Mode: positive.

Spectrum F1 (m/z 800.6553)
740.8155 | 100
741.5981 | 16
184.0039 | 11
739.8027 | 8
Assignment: Ion formula probably C46H91NO7P+. This scan alone may not settle the call. Much of the strong signal is not assigned to this ion. Eluted at 1442 s.

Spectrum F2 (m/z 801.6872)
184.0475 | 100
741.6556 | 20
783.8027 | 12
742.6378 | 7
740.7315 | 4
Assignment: Ion formula probably C46H94N2O6P+. This scan alone may not settle the call. Eluted at 1441 s.

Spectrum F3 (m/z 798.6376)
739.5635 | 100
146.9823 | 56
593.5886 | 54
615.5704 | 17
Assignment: Likely the lipid PC O-36:0 (C44H90NO7P, [M+Na]+). Eluted at 1444 s.
Fragment ions: 739.5635 = C41H81NaO7P+; 615.5704 = C39H76NaO3+; 593.5886 = C39H77O3+; 146.9823 = C2H5NaO4P+

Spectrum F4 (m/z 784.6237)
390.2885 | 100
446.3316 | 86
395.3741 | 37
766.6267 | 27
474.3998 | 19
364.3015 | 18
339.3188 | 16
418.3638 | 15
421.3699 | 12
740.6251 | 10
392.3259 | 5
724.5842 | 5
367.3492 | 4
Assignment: Ion formula probably C45H87NO7P+. Eluted at 1446 s.

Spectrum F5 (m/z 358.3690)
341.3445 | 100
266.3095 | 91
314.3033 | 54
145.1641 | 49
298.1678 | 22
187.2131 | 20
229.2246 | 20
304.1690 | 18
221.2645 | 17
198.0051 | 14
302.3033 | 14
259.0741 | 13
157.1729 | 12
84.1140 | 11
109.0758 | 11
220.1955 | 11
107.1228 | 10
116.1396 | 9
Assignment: The ion is C22H48NO2+. Much of the strong signal is not assigned to this ion. Eluted at 1441 s.

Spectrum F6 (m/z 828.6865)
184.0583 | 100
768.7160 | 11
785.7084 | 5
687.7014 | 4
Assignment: Ion formula probably C48H95NO7P+. This scan alone may not settle the call. Eluted at 1444 s.

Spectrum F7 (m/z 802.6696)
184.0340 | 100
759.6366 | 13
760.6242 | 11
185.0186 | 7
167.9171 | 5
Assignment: Ion formula probably C46H93NO7P+. This scan alone may not settle the call. Eluted at 1445 s.

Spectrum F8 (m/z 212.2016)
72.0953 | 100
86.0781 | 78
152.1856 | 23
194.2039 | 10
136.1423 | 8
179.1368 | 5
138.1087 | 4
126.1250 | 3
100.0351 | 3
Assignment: Ion formula probably C13H26NO+. This scan alone may not settle the call. Much of the strong signal is not assigned to this ion. Eluted at 1439 s.

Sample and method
Organism or sample type: Homo sapiens
Instrument: LTQ Orbitrap Velos
Treatment: viral protein NSP9 plasmid
Time: 48 h
Strain: HEK293T
Material: cells
Dataset: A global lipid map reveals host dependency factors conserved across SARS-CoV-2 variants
